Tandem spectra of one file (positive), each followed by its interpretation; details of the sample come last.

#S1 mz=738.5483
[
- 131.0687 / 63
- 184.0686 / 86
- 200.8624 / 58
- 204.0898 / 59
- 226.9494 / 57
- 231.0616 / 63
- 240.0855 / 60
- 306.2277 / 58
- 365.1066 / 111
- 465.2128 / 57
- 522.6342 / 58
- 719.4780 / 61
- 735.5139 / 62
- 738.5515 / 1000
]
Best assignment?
Ion formula C40H77NNaO9+; adduct and structure open. This ion alone may not settle the call. Retention time: 9.6 min.

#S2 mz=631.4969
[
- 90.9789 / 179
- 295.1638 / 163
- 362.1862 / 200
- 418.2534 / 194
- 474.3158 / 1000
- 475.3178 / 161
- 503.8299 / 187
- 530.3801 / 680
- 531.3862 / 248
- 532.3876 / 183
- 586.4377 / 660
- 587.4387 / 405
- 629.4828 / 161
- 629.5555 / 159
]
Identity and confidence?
Precursor loses C2H7N to 586.4377. Retention time: 10.5 min.

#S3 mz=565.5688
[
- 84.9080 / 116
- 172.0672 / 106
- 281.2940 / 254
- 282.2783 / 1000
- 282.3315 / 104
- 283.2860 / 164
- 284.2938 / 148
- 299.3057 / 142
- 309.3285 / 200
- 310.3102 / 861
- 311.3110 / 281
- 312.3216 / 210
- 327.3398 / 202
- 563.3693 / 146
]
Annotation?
Tentative composition C36H73N2O2+. (p = 0.59). Retention time: 12.3 min.
Candidates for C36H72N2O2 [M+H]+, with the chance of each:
  N-[2-(hexadecanoylamino)ethyl]octadecanamide, CCCCCCCCCCCCCCCCCC(=O)NCCNC(=O)CCCCCCCCCCCCCCC (0.39)
  N-[4-(hexadecanoylamino)butyl]hexadecanamide, CCCCCCCCCCCCCCCC(=O)NCCCCNC(=O)CCCCCCCCCCCCCCC (0.03)
  not listed (0.58)
Assigned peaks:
  327.3398 C20H43N2O+
  310.3102 C20H40NO+
  309.3285 C20H41N2+
  299.3057 C18H39N2O+
  284.2938 C18H38NO+
  282.2783 C18H36NO+
  281.2940 C18H37N2+

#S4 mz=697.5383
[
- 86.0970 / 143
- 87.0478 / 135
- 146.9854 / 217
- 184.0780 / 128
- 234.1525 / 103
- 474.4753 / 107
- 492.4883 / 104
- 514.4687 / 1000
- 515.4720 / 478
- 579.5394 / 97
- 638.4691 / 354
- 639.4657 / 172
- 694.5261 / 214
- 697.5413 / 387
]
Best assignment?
Precursor loses C3H9N to 638.4691. Small ions: 86.0970 C5H12N+. Retention time: 9.3 min.

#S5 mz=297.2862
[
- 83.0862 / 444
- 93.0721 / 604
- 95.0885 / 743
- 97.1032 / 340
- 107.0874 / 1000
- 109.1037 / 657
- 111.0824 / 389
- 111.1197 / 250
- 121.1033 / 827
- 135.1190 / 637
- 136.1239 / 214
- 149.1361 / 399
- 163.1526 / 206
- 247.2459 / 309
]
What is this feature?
Small ions: 83.0862 C6H11+. Retention time: 9.4 min.

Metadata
Organism or sample type: Homo sapiens
Acquired on: maXis
Method: RPLC positive mode, maXis impact HD
Material: breast milk
Dataset: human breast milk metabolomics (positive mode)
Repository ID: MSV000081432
